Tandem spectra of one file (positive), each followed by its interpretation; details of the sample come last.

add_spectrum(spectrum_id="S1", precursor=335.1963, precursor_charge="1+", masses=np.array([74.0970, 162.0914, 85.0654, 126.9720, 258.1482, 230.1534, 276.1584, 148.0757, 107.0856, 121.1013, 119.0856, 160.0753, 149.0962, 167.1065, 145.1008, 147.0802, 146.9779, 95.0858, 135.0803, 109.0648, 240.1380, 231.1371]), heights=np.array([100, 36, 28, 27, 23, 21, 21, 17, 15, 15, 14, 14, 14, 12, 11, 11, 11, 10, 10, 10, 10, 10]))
By mass alone: 162.0914 C10H12NO+, 85.0654 C5H9O+, 74.0970 C4H12N+. Candidate ion formulas, none certain: C18H27N2O4+, score 0.40. Retention time: 4.7 min.

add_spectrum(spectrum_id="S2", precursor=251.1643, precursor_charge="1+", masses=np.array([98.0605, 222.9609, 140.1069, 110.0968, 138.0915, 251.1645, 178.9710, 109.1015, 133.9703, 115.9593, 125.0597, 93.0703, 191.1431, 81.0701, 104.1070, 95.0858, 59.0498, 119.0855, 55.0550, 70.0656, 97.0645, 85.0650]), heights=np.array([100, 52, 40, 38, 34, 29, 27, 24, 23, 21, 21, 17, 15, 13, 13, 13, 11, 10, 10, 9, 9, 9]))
Precursor loses C2H4O2 to 191.1431. Composition C15H23O3+; not identified further. This scan alone may not settle the call. Much of the strong signal is not assigned to this ion. Retention time: 4.7 min.

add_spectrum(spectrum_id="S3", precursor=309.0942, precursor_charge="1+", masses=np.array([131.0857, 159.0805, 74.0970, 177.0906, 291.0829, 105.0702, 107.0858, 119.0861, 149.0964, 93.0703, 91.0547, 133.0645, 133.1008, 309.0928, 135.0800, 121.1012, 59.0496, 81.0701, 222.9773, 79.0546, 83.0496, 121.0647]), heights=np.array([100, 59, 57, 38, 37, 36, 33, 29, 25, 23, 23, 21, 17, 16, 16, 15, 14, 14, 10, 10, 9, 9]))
Best ion formula, uncertain: C13H18NaO7+. The call may need more than this one scan. Retention time: 4.7 min.

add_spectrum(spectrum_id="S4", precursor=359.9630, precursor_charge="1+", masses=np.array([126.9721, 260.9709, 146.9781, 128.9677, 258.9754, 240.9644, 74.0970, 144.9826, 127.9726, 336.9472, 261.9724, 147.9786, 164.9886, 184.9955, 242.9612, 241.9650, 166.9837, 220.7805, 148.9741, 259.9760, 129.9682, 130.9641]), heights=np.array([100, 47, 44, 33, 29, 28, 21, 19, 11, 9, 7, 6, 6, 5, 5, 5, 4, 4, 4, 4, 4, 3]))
Likely inorganic or metal-containing ion. Retention time: 4.7 min.

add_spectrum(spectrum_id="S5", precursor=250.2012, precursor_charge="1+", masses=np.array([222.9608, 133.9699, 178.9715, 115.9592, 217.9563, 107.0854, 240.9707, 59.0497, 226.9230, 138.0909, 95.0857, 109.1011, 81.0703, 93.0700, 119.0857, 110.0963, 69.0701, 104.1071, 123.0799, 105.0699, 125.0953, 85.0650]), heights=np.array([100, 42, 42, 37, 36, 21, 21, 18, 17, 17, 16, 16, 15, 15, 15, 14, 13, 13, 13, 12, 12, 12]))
Best ion formula, uncertain: C12H28NO4+. The call may need more than this one scan. Much of the strong signal is not assigned to this ion. Retention time: 4.7 min.

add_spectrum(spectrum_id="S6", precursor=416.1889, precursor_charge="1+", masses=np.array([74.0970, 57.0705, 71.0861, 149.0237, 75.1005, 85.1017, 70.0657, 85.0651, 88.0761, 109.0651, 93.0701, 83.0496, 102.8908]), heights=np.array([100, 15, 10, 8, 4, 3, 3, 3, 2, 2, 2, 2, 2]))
Best ion formula, uncertain: C17H31NNaO9+. Another ion of the same compound would help confirm this. Retention time: 4.8 min.

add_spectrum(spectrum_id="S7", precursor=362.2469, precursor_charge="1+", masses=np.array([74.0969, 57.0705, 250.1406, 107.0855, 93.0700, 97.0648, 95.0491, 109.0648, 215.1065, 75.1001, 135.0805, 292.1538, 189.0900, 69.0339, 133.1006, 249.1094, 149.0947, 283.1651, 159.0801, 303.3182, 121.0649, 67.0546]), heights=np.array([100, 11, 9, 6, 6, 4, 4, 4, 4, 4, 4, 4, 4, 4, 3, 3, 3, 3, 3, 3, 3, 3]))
By mass alone: 107.0855 C8H11+, 74.0969 C4H12N+, 57.0705 C4H9+. Candidate ion formulas, none certain: C25H32NO+, score 0.44. Retention time: 4.9 min.

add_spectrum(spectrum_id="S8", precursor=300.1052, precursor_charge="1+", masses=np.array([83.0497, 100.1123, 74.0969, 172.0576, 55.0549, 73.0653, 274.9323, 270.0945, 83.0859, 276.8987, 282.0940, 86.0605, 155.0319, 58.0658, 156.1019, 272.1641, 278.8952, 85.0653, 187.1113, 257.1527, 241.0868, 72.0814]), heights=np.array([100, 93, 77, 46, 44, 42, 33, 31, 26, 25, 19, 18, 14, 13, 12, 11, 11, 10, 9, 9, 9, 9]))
By mass alone: 100.1123 C6H14N+, 83.0497 C5H7O+, 74.0969 C4H12N+. Candidate ion formulas, none certain: C17H18NO2S+, score 0.53; C11H19NNaO7+, score 0.27. If right, neutral C17H17NO2S, [M+H]+. Retention time: 4.9 min.

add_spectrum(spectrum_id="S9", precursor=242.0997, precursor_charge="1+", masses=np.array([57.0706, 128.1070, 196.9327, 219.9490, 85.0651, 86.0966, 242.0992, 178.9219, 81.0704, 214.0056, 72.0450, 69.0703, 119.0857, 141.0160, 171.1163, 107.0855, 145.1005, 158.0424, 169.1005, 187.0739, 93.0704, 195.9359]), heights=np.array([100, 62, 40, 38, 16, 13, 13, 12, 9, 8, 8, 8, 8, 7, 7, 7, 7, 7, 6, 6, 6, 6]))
By mass alone: 128.1070 C7H14NO+, 86.0966 C5H12N+, 85.0651 C5H9O+. Retention time: 4.9 min.

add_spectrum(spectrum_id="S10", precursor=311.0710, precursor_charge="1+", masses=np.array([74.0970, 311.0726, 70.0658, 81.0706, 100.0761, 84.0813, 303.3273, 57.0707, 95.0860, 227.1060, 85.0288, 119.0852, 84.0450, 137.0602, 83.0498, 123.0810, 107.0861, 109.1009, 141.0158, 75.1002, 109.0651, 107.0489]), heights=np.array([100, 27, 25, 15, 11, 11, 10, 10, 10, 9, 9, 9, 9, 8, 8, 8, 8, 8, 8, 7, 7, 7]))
By mass alone: 100.0761 C5H10NO+, 74.0970 C4H12N+, 70.0658 C4H8N+. Retention time: 4.9 min.

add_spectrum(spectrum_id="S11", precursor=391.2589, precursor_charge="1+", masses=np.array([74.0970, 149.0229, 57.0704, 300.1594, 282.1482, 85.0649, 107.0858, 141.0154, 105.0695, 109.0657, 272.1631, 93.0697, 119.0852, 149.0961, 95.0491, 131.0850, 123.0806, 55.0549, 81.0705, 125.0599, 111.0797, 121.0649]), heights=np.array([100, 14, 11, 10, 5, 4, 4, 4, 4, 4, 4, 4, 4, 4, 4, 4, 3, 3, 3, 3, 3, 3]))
Best ion formula, uncertain: C22H35N2O4+. Retention time: 4.9 min.

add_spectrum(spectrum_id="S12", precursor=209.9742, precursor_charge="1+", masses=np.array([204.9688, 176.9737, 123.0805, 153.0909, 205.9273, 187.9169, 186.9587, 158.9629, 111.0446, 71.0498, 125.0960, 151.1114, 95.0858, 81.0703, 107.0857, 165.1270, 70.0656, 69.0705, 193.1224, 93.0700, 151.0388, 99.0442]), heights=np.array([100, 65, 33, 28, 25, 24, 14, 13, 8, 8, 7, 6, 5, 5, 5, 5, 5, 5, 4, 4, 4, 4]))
Unassigned. Retention time: 4.9 min.

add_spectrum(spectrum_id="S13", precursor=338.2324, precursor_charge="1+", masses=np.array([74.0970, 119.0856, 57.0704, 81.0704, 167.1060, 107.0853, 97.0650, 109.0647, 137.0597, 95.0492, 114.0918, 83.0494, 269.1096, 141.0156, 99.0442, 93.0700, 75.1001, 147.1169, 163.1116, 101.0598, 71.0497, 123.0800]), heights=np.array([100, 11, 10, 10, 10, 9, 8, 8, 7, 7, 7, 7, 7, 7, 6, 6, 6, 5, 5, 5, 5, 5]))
Best ion formula, uncertain: C19H32NO4+. Retention time: 4.9 min.

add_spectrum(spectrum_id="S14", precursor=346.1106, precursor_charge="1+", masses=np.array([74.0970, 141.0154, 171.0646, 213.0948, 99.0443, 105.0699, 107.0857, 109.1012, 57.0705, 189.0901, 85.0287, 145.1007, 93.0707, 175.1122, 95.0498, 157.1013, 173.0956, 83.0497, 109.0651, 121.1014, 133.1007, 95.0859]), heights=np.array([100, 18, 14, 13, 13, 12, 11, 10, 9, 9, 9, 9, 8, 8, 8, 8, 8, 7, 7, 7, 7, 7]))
By mass alone: 105.0699 C8H9+, 99.0443 C5H7O2+, 74.0970 C4H12N+. Candidate ion formulas, none certain: C18H20NO4S+, score 0.41. Retention time: 5.0 min.

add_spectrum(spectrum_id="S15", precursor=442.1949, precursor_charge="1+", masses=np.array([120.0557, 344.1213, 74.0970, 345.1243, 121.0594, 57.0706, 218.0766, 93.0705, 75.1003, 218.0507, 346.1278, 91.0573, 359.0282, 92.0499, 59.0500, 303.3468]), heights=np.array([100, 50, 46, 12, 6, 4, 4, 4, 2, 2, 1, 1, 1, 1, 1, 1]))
By mass alone: 120.0557 C6H6N3+, 74.0970 C4H12N+. Retention time: 5.0 min.

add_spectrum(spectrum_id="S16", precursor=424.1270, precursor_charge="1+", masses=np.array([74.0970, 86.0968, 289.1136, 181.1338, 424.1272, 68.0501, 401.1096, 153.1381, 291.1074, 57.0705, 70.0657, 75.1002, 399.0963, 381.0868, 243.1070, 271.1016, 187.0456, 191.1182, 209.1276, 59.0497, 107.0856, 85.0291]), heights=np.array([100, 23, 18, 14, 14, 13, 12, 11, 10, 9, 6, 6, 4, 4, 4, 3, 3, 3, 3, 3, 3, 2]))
By mass alone: 86.0968 C5H12N+, 74.0970 C4H12N+, 68.0501 C4H6N+. Retention time: 5.0 min.

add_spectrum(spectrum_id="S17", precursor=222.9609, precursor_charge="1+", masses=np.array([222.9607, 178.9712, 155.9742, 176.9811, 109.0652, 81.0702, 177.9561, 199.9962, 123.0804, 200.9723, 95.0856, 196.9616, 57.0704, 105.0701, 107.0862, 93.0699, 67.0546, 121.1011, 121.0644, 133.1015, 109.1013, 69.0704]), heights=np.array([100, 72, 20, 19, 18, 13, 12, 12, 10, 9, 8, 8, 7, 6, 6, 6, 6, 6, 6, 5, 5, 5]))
Precursor loses CO2 to 178.9712. Retention time: 5.0 min.

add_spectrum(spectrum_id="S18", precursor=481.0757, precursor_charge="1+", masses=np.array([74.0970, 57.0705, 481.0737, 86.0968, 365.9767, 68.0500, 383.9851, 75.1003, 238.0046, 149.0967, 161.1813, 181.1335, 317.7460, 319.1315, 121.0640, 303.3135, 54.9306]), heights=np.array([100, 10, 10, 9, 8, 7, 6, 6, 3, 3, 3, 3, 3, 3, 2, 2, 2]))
By mass alone: 86.0968 C5H12N+, 74.0970 C4H12N+, 68.0500 C4H6N+. Retention time: 5.0 min.

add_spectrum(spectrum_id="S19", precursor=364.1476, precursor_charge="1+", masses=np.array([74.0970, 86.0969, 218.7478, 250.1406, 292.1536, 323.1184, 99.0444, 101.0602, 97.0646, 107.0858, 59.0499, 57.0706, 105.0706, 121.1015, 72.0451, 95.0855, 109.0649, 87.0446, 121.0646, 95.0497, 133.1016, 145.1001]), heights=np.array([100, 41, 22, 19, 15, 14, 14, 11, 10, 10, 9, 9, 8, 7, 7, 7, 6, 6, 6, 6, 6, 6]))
By mass alone: 99.0444 C5H7O2+, 86.0969 C5H12N+, 74.0970 C4H12N+. Retention time: 5.0 min.

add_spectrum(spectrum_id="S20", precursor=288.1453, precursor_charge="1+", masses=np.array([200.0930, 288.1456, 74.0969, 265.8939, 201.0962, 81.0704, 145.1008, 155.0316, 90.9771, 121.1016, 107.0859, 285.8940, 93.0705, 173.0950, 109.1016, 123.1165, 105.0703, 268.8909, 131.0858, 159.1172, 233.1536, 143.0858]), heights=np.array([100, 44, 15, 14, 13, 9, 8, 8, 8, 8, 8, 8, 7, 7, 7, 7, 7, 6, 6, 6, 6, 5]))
By mass alone: 121.1016 C9H13+, 81.0704 C6H9+, 74.0969 C4H12N+. Retention time: 5.0 min.

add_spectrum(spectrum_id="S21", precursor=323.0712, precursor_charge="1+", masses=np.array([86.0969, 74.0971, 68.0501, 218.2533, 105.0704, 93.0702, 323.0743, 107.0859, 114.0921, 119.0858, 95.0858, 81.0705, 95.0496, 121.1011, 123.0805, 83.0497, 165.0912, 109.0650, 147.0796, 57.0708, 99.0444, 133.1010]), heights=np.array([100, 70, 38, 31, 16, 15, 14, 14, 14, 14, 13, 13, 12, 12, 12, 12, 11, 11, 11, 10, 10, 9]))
By mass alone: 86.0969 C5H12N+, 74.0971 C4H12N+, 68.0501 C4H6N+. Candidate ion formulas, none certain: C10H15N2O10+, score 0.11. Retention time: 5.1 min.

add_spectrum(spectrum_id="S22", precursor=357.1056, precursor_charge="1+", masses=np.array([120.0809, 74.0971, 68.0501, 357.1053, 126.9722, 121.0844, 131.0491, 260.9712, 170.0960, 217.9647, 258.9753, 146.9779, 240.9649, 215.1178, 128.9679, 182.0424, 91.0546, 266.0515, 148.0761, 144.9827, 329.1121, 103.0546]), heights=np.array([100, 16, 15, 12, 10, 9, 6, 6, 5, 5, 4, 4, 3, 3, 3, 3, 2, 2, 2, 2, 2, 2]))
By mass alone: 120.0809 C8H10N+, 74.0971 C4H12N+, 68.0501 C4H6N+. Candidate ion formulas, none certain: C16H16F3N2O4+, score 0.09. Retention time: 5.1 min.

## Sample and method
Source given for the study: environmental samples
Instrument: Q Exactive HF
Preparation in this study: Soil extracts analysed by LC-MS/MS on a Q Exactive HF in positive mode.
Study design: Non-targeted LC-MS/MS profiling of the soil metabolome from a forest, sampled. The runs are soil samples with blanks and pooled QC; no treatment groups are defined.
Material: forest soil
Setting: forest
Method: positive mode LC-MS/MS, Q Exactive HF
Study: Tuebingen Forest Soil Meta-Metabolome
